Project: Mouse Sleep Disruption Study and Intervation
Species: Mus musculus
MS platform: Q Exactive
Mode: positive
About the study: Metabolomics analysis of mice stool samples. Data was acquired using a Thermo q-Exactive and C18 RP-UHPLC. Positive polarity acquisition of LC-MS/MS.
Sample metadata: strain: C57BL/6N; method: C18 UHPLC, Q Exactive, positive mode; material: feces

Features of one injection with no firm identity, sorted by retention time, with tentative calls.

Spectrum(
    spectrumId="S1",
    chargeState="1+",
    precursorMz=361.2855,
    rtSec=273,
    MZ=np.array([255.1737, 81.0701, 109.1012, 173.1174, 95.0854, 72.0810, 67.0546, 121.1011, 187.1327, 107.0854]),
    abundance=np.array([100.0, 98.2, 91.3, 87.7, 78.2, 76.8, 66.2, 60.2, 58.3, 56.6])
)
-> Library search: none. Candidate ion formulas, none certain: C22H37N2O2+ 0.26. By mass alone: 109.1012 C8H13+, 107.0854 C8H11+, 95.0854 C7H11+, 81.0701 C6H9+, 72.0810 C4H10N+, 67.0546 C5H7+.

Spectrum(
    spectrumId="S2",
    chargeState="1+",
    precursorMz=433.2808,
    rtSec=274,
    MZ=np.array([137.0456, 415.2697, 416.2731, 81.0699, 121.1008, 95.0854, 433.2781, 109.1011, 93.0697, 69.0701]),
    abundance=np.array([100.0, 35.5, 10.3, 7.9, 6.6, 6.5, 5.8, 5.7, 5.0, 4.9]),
    ann=["C5H5N4O+", "C23H35N4O3+ loss of H2O", "", "C6H9+", "", "C7H11+", "C23H37N4O4+ precursor", "C8H13+", "C7H9+", "C5H9+"]
)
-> Likely formula C23H36N4O4 ([M+H]+, ion C23H37N4O4+).

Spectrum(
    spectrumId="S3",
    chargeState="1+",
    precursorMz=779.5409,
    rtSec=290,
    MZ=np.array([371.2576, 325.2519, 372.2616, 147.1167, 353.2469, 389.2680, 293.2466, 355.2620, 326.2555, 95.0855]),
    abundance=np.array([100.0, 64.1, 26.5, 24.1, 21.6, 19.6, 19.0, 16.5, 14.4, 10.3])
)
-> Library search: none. No formula scored well. By mass alone: 147.1167 C11H15+, 95.0855 C7H11+.

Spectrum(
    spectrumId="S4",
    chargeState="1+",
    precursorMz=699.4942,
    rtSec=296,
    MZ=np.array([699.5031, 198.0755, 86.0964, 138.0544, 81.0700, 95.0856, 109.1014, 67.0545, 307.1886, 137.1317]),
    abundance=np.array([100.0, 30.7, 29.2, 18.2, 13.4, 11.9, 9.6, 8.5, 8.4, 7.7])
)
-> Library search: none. No formula scored well. By mass alone: 137.1317 C10H17+, 109.1014 C8H13+, 95.0856 C7H11+, 86.0964 C5H12N+, 81.0700 C6H9+, 67.0545 C5H7+.

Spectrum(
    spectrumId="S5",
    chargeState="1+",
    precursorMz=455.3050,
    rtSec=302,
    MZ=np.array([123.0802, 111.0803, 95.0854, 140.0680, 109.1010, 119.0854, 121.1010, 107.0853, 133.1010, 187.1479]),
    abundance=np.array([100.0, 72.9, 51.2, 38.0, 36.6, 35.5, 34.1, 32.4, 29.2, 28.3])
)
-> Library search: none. Candidate ion formulas, none certain: C31H39N2O+ 0.44. By mass alone: 133.1010 C10H13+, 119.0854 C9H11+, 109.1010 C8H13+, 107.0853 C8H11+, 95.0854 C7H11+.

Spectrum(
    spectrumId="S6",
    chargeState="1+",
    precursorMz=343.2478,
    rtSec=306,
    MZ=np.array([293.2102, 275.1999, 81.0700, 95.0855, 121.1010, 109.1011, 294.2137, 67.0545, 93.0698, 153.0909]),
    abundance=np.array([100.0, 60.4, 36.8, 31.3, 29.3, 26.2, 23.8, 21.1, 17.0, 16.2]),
    ann=["C18H29O3+ loss of CH6O2", "C18H27O2+ loss of CH8O3", "C6H9+", "C7H11+", "", "C8H13+", "", "C5H7+", "C7H9+", "C9H13O2+ loss of C10H22O3"]
)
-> Likely formula C19H34O5 ([M+H]+, ion C19H35O5+).
Ranked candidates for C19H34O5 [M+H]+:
- 9% 13-Hydroxy-9-methoxy-10-oxo-11-octadecenoic acid, CCCCCC(O)C=CC(=O)C(CCCCCCCC(=O)O)OC
- 91% not listed

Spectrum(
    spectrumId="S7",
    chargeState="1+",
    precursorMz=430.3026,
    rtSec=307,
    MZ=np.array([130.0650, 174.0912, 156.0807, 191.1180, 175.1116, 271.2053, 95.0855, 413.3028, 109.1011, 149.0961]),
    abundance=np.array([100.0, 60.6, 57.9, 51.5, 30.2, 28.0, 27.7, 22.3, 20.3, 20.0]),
    ann=["C9H8N+", "C11H12NO+", "C11H10N+", "C11H15N2O+", "C12H15O+", "", "C7H11+", "", "C8H13+", "C10H13O+"]
)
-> Best ion formula, uncertain: C20H40N5O5+. The call may need more than this one scan.

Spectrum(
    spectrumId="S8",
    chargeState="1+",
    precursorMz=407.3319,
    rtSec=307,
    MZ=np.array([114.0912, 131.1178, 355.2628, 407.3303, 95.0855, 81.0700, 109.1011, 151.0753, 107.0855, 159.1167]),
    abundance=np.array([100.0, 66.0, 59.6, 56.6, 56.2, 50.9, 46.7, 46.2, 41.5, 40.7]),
    ann=["", "", "", "C29H43O+ precursor", "C7H11+", "C6H9+", "C8H13+", "", "C8H11+", "C12H15+"]
)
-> Best ion formula, uncertain: C29H43O+. This ion alone may not settle the call.
